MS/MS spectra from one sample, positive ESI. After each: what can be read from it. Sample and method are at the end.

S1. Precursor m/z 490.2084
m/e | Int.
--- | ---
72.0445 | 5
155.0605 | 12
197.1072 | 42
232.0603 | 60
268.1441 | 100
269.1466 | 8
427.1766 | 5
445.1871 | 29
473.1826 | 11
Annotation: Best ion formula, uncertain: C26H28N5O5+. RT 4.4 min.
Peak formulas, by exact mass: 473.1826: C26H25N4O5+ (loss of NH3) | 445.1871: C25H25N4O4+ (loss of CH3NO) | 427.1766: C25H23N4O3+ (loss of CH5NO2) | 268.1441: C16H18N3O+ | 232.0603: C12H10NO4+ | 197.1072: C13H13N2+ | 155.0605: C10H7N2+ | 72.0445: C3H6NO+

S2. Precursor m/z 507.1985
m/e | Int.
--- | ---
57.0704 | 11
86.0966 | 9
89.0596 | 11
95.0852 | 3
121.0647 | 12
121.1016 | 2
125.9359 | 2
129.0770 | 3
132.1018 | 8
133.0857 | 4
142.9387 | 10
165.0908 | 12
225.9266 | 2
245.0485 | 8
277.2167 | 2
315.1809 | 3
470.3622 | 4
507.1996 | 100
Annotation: Fragments with one fitting formula: 133.0857 C6H13O3+, 132.1018 C6H14NO2+, 121.1016 C9H13+, 121.0647 C8H9O+, 95.0852 C7H11+, 89.0596 C4H9O2+, 86.0966 C5H12N+, 57.0704 C4H9+. Commonly read as 133.0857 (polyethylene glycol unit), 89.0596 (polyethylene glycol unit), 86.0966 (leucine or isoleucine immonium), though other structures fit. RT 5.8 min.

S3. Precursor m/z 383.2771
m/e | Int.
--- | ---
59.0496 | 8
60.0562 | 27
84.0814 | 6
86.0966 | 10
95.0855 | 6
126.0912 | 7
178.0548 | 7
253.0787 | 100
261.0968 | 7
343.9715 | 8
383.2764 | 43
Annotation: Fragments with one fitting formula: 126.0912 C7H12NO+, 95.0855 C7H11+, 86.0966 C5H12N+, 84.0814 C5H10N+, 59.0496 C3H7O+. RT 4.2 min.

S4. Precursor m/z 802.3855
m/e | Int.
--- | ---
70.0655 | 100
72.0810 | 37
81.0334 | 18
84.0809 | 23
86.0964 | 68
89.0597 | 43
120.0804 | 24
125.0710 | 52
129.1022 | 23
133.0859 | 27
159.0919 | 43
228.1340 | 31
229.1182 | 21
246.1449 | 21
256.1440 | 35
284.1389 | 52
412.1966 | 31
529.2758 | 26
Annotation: Likely formula C40H51N9O9 ([M+H]+, ion C40H52N9O9+). RT 3.8 min.
Candidates for C40H51N9O9 [M+H]+, with the chance of each: 0.12 CC(C)C(NC(=O)C(CCC(N)=O)NC(=O)C(Cc1c[nH]c2ccccc12)NC(=O)C1CCCN1C(=O)C(Cc1c[nH]c2ccccc12)NC(=O)C(N)CO)C(=O)O (in silico) | 0.88 not listed
Peak formulas, by exact mass: 284.1389: C16H18N3O2+ | 256.1440: C15H18N3O+ | 246.1449: C10H20N3O4+ | 229.1182: C10H17N2O4+ | 228.1340: C10H18N3O3+ | 159.0919: C10H11N2+ | 129.1022: C6H13N2O+ | 125.0710: C6H9N2O+ | 120.0804: C8H10N+ | 86.0964: C5H12N+ | 84.0809: C5H10N+ | 81.0334: C5H5O+ | 72.0810: C4H10N+ | 70.0655: C4H8N+

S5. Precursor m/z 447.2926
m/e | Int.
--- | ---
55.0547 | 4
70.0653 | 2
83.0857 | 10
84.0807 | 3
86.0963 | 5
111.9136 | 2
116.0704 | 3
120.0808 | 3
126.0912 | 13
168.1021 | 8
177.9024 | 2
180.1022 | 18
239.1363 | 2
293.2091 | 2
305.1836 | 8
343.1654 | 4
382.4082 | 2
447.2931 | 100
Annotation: Fragments with one fitting formula: 126.0912 C7H12NO+, 120.0808 C8H10N+, 116.0704 C5H10NO2+, 86.0963 C5H12N+, 84.0807 C5H10N+, 83.0857 C6H11+, 70.0653 C4H8N+, 55.0547 C4H7+. Commonly read as 120.0808 (phenylalanine immonium), 86.0963 (leucine or isoleucine immonium), 84.0807 (lysine or pipecolate immonium), though other structures fit. RT 4.2 min.

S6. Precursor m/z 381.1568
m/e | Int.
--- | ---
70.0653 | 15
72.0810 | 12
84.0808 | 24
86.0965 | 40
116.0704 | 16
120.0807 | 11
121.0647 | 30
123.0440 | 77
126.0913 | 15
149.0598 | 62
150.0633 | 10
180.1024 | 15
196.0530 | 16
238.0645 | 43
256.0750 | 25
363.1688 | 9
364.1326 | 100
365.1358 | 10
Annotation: Fragments with one fitting formula: 126.0913 C7H12NO+, 123.0440 C7H7O2+, 121.0647 C8H9O+, 120.0807 C8H10N+, 116.0704 C5H10NO2+, 86.0965 C5H12N+, 84.0808 C5H10N+, 72.0810 C4H10N+, 70.0653 C4H8N+. Commonly read as 86.0965 (leucine or isoleucine immonium), 84.0808 (lysine or pipecolate immonium), 70.0653 (proline immonium), though other structures fit. RT 3.4 min.

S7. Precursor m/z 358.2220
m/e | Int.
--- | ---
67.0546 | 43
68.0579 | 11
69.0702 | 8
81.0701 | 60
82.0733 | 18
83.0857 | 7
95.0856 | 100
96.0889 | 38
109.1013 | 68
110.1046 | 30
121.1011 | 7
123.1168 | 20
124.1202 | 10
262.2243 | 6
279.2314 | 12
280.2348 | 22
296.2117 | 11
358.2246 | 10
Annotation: Fragments with one fitting formula: 123.1168 C9H15+, 121.1011 C9H13+, 109.1013 C8H13+, 95.0856 C7H11+, 83.0857 C6H11+, 81.0701 C6H9+, 69.0702 C5H9+, 67.0546 C5H7+. Formula candidates: C18H32NO6+ (score 0.26, explains 60%). RT 4.9 min.

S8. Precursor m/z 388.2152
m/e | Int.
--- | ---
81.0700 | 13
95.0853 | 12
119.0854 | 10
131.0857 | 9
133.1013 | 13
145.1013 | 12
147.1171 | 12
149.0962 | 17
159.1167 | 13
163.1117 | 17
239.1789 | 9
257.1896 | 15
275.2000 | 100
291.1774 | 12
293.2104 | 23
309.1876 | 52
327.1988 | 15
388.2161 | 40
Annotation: Formula candidates: C19H34NO5S+ (score 0.86, explains 100%). The first would be C19H33NO5S as [M+H]+. If C19H34NO5S+: peaks explained: 327.1988 C18H31O3S+, 309.1876 C18H29O2S+, 293.2104 C18H29O3+, 291.1774 C18H27OS+, 275.2000 C18H27O2+, 257.1896 C18H25O+, 239.1789 C18H23+, 163.1117 C11H15O+, 159.1167 C12H15+, 149.0962 C10H13O+, 147.1171 C11H15+, 145.1013 C11H13+, 133.1013 C10H13+, 131.0857 C10H11+, 119.0854 C9H11+, 95.0853 C7H11+, 81.0700 C6H9+. RT 3.9 min.

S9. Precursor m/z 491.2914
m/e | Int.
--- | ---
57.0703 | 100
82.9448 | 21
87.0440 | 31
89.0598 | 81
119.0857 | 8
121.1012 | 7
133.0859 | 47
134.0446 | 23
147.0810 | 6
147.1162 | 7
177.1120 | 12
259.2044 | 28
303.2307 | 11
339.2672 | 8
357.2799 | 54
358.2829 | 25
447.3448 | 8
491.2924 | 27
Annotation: Fragments with one fitting formula: 147.1162 C11H15+, 133.0859 C6H13O3+, 121.1012 C9H13+, 119.0857 C9H11+, 89.0598 C4H9O2+, 87.0440 C4H7O2+, 57.0703 C4H9+. Commonly read as 133.0859 (polyethylene glycol unit), 89.0598 (polyethylene glycol unit), though other structures fit. RT 4.9 min.

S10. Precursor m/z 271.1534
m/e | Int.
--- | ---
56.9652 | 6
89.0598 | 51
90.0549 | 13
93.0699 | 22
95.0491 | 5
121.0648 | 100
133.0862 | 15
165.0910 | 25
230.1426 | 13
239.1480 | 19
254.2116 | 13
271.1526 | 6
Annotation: Likely 2-[2-[2-(2-phenoxyethoxy)ethoxy]ethoxy]ethanol, OCCOCCOCCOCCOc1ccccc1 (C14H22O5, [M+H]+). Likely class: Phenol ethers. RT 5.8 min.
Candidates for C14H22O5 [M+H]+, with the chance of each: 0.75 2-[2-[2-(2-phenoxyethoxy)ethoxy]ethoxy]ethanol, OCCOCCOCCOCCOc1ccccc1 | 0.25 not listed
Peak formulas, by exact mass: 271.1526: C14H23O5+ precursor | 165.0910: C10H13O2+ (piece *CCOCCOc1ccccc1) | 133.0862: C6H13O3+ (piece *CCOCCOCCO) | 121.0648: C8H9O+ (piece *CCOc1ccccc1) | 95.0491: C6H7O+ (piece *Oc1ccccc1) | 93.0699: C7H9+ | 89.0598: C4H9O2+ (piece *CCOCCO)

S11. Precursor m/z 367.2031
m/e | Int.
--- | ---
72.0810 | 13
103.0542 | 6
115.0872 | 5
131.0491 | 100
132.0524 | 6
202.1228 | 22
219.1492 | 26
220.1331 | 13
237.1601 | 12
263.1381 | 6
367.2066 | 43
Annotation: Likely formula C22H26N2O3 ([M+H]+, ion C22H27N2O3+). RT 4.2 min.
Candidates for C22H26N2O3 [M+H]+, with the chance of each: 0.13 O=C(C=Cc1ccccc1)NCCCCNC(=O)CCc1ccc(O)cc1 (in silico) | 0.05 O=C(C=Cc1ccccc1)NCCCCNC(=O)C(O)Cc1ccccc1 (in silico) | 0.82 not listed
Peak formulas, by exact mass: 263.1381: C14H19N2O3+ | 237.1601: C13H21N2O2+ | 220.1331: C13H18NO2+ | 219.1492: C13H19N2O+ | 202.1228: C13H16NO+ | 131.0491: C9H7O+ | 115.0872: C5H11N2O+ | 103.0542: C8H7+ | 72.0810: C4H10N+

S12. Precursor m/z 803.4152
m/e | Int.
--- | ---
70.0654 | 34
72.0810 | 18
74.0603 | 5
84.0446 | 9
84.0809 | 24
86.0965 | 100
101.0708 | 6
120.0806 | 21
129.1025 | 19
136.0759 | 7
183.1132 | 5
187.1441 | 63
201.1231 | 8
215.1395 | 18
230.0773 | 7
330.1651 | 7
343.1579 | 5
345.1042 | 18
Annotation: Fragments with one fitting formula: 136.0759 C8H10NO+, 129.1025 C6H13N2O+, 120.0806 C8H10N+, 101.0708 C4H9N2O+, 86.0965 C5H12N+, 84.0809 C5H10N+, 84.0446 C4H6NO+, 72.0810 C4H10N+, 70.0654 C4H8N+. Commonly read as 120.0806 (phenylalanine immonium), 86.0965 (leucine or isoleucine immonium), 84.0809 (lysine or pipecolate immonium), though other structures fit. RT 3.2 min.

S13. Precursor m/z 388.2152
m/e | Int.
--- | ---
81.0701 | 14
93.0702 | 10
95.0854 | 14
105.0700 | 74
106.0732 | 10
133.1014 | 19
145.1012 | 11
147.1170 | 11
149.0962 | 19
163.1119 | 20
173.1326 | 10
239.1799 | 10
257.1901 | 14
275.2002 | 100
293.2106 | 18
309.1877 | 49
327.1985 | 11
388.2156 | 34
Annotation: Best ion formula, uncertain: C19H34NO5S+. Another ion of the same compound would help confirm this. RT 5.0 min.
Peak formulas, by exact mass: 388.2156: C19H34NO5S+ precursor | 327.1985: C18H31O3S+ (loss of CH3NO2) | 309.1877: C18H29O2S+ (loss of CH5NO3) | 293.2106: C18H29O3+ (loss of CH5NO2S) | 275.2002: C18H27O2+ | 257.1901: C18H25O+ | 239.1799: C18H23+ | 173.1326: C13H17+ | 163.1119: C11H15O+ | 149.0962: C10H13O+ | 147.1170: C11H15+ | 145.1012: C11H13+ | 133.1014: C10H13+ | 105.0700: C8H9+ | 95.0854: C7H11+ | 93.0702: C7H9+ | 81.0701: C6H9+

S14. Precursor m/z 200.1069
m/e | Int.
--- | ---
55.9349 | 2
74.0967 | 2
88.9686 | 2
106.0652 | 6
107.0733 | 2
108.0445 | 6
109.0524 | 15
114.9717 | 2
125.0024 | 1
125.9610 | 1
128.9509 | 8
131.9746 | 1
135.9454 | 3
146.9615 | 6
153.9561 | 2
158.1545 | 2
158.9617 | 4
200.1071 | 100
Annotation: Best ion formula, uncertain: C13H14NO+. Another ion of the same compound would help confirm this. RT 4.8 min.

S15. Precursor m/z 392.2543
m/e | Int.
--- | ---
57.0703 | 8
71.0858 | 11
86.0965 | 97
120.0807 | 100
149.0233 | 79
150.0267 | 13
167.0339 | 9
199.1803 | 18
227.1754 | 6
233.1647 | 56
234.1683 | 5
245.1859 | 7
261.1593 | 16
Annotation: [M+H]+ of C21H33N3O4; a weak lead is Leu-Phe-Ile, CCC(C)C(NC(=O)C(Cc1ccccc1)NC(=O)C(N)CC(C)C)C(=O)O or something close to it. RT 3.5 min.
Candidates for C21H33N3O4 [M+H]+, with the chance of each: 0.09 Ile-Phe-Ile, CCC(C)C(N)C(=O)NC(Cc1ccccc1)C(=O)NC(C(=O)O)C(C)CC | 0.07 Leu-Phe-Ile, CCC(C)C(NC(=O)C(Cc1ccccc1)NC(=O)C(N)CC(C)C)C(=O)O | 0.05 Leu-Phe-Leu, CC(C)CC(N)C(=O)NC(Cc1ccccc1)C(=O)NC(CC(C)C)C(=O)O | 0.03 Ile-Phe-Leu, CCC(C)C(N)C(=O)NC(Cc1ccccc1)C(=O)NC(CC(C)C)C(=O)O | 0.76 not listed
Peak formulas, by exact mass: 261.1593: C15H21N2O2+ | 245.1859: C12H25N2O3+ | 233.1647: C14H21N2O+ | 227.1754: C12H23N2O2+ | 199.1803: C11H23N2O+ | 167.0339: C8H7O4+ | 149.0233: C8H5O3+ | 120.0807: C8H10N+ | 86.0965: C5H12N+ | 71.0858: C5H11+ | 57.0703: C4H9+

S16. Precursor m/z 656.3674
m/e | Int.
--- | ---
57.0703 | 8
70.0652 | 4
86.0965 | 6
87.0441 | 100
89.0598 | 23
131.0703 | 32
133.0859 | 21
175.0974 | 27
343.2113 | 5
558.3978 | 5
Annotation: Fragments with one fitting formula: 133.0859 C6H13O3+, 131.0703 C6H11O3+, 89.0598 C4H9O2+, 87.0441 C4H7O2+, 86.0965 C5H12N+, 57.0703 C4H9+. Commonly read as 133.0859 (polyethylene glycol unit), 89.0598 (polyethylene glycol unit), though other structures fit. RT 4.8 min.

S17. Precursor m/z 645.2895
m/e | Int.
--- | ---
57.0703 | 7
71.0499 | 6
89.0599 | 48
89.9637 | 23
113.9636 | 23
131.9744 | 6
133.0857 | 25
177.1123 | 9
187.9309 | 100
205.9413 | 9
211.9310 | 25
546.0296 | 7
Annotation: Fragments with one fitting formula: 133.0857 C6H13O3+, 89.0599 C4H9O2+, 57.0703 C4H9+. Commonly read as 133.0857 (polyethylene glycol unit), 89.0599 (polyethylene glycol unit), though other structures fit. RT 5.7 min.

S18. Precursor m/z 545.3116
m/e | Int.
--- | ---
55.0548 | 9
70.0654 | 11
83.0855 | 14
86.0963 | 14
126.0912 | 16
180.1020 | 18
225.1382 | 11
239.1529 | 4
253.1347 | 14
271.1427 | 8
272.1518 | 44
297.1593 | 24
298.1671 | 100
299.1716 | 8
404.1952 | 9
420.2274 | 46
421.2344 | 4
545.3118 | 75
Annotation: Fragments with one fitting formula: 126.0912 C7H12NO+, 86.0963 C5H12N+, 83.0855 C6H11+, 70.0654 C4H8N+, 55.0548 C4H7+. RT 4.2 min.

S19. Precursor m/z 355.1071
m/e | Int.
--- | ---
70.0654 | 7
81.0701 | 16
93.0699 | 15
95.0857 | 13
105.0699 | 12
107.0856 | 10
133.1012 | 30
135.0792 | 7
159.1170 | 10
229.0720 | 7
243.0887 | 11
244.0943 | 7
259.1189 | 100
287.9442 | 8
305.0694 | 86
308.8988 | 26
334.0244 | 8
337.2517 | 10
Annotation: Likely formula C14H18N4O5S ([M+H]+, ion C14H19N4O5S+). A better scan would help confirm this. RT 4.1 min.
Peak formulas, by exact mass: 305.0694: C13H13N4O3S+ (loss of CH6O2) | 259.1189: C13H15N4O2+ (loss of CH4O3S) | 229.0720: C11H9N4O2+ | 159.1170: C12H15+ | 133.1012: C10H13+ | 107.0856: C8H11+ | 105.0699: C8H9+ | 95.0857: C7H11+ | 93.0699: C7H9+ | 81.0701: C6H9+ | 70.0654: C4H8N+

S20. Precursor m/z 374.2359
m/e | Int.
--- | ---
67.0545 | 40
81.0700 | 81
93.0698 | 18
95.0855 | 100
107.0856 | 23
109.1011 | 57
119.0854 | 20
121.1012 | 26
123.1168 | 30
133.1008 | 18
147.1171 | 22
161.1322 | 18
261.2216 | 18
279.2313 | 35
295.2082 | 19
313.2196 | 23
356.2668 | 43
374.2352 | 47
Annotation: Formula candidates: C19H36NO4S+ (score 0.83, explains 90%). The first would be C19H35NO4S as [M+H]+. If C19H36NO4S+: peaks explained: 313.2196 C18H33O2S+, 295.2082 C18H31OS+, 279.2313 C18H31O2+, 261.2216 C18H29O+, 161.1322 C12H17+, 147.1171 C11H15+, 133.1008 C10H13+, 123.1168 C9H15+, 121.1012 C9H13+, 119.0854 C9H11+, 109.1011 C8H13+, 107.0856 C8H11+, 95.0855 C7H11+, 93.0698 C7H9+, 81.0700 C6H9+, 67.0545 C5H7+. RT 4.0 min.

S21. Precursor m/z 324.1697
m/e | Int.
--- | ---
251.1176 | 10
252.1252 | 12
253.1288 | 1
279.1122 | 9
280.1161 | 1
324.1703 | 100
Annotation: [M+H]+ of C19H21N3O2; a weak lead is COc1ccc(-c2nc3ccc(C)cn3c2CC(=O)N(C)C)cc1 or something close to it. Likely class: Azoles. RT 3.5 min.
Candidates for C19H21N3O2 [M+H]+, with the chance of each: 0.07 COc1ccc(-c2nc3ccc(C)cn3c2CC(=O)N(C)C)cc1 | 0.06 Cc1ccc(-c2[nH]c3cc(=O)c(C)cn3c2CC(=O)N(C)C)cc1 | 0.05 Cc1ccc(-c2nc3c(O)cc(C)cn3c2CC(=O)N(C)C)cc1 | 0.82 not listed
Peak formulas, by exact mass: 324.1703: C19H22N3O2+ precursor | 279.1122: C17H15N2O2+ (loss of C2H7N) | 252.1252: C16H16N2O+• | 251.1176: C16H15N2O+ (loss of C3H7NO)

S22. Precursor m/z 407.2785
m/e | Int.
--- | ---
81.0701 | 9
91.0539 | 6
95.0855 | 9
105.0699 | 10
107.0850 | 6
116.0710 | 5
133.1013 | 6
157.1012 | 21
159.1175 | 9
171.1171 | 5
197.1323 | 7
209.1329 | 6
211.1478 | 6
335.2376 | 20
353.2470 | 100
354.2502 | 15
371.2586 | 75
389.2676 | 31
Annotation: [M+H]+ of C24H38O5; a weak lead is 3-Dehydrocholic acid, CC(CCC(=O)O)C1CCC2C3C(O)CC4CC(=O)CCC4(C)C3CC(O)C12C or something close to it. Likely class: Steroids and steroid derivatives. RT 4.5 min.
Candidates for C24H38O5 [M+H]+, with the chance of each: 0.24 3-Dehydrocholic acid, CC(CCC(=O)O)C1CCC2C3C(O)CC4CC(=O)CCC4(C)C3CC(O)C12C | 0.76 not listed
Peak formulas, by exact mass: 389.2676: C24H37O4+ (loss of H2O) | 371.2586: C24H35O3+ (loss of 2 H2O) | 353.2470: C24H33O2+ (loss of 3 H2O) | 335.2376: C24H31O+ (loss of H8O4) | 211.1478: C16H19+ | 209.1329: C16H17+ | 197.1323: C15H17+ | 171.1171: C13H15+ | 159.1175: C12H15+ | 157.1012: C12H13+ | 133.1013: C10H13+ | 107.0850: C8H11+ | 105.0699: C8H9+ | 95.0855: C7H11+ | 91.0539: C7H7+ | 81.0701: C6H9+

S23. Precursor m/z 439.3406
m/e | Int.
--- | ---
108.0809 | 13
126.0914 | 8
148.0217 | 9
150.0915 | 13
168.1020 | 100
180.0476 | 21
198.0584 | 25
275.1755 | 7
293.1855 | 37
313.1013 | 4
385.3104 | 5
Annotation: Fragments with one fitting formula: 150.0915 C9H12NO+, 126.0914 C7H12NO+, 108.0809 C7H10N+. RT 4.9 min.

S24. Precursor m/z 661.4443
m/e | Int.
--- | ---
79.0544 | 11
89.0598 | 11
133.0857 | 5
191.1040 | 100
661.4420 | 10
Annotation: Fragments with one fitting formula: 89.0598 C4H9O2+, 79.0544 C6H7+. RT 5.7 min.

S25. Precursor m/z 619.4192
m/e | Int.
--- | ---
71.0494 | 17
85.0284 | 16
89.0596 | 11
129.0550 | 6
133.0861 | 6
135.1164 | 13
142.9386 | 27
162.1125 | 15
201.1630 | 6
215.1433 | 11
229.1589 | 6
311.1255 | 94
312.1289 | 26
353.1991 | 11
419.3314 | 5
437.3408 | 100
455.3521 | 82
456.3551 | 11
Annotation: [M+H]+ of C36H58O8; a weak lead is Prosapogenin D, CC1OC(OC2CCC3(C)C(CCC4(C)C3C=CC3=C5CC(C)(C)CCC5(CO)C(O)CC34C)C2(C)CO)C(O)C(O)C1O or something close to it. Likely class: Prenol lipids. RT 5.6 min.
Candidates for C36H58O8 [M+H]+, with the chance of each: 0.45 Prosapogenin D, CC1OC(OC2CCC3(C)C(CCC4(C)C3C=CC3=C5CC(C)(C)CCC5(CO)C(O)CC34C)C2(C)CO)C(O)C(O)C1O | 0.09 CC1OC(OC2CCC3(C)C(CCC4(C)C3CC(O)C35OC(=O)C6(CCC(C)(C)CC63)CCC45C)C2(C)C)C(O)C(O)C1O | 0.46 not listed
Peak formulas, by exact mass: 455.3521: C30H47O3+ | 437.3408: C30H45O2+ | 229.1589: C16H21O+ | 215.1433: C15H19O+ | 201.1630: C15H21+ | 135.1164: C10H15+ | 129.0550: C6H9O3+ | 85.0284: C4H5O2+ | 71.0494: C4H7O+

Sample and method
Source: Homo sapiens
Instrument: Q Exactive
Method: C18 RP UHPLC positive, Q Exactive
Material: stool
Treatment: stored dry (no buffer)
Dataset: Neurogerm Core buffer-stored samples.
Tags: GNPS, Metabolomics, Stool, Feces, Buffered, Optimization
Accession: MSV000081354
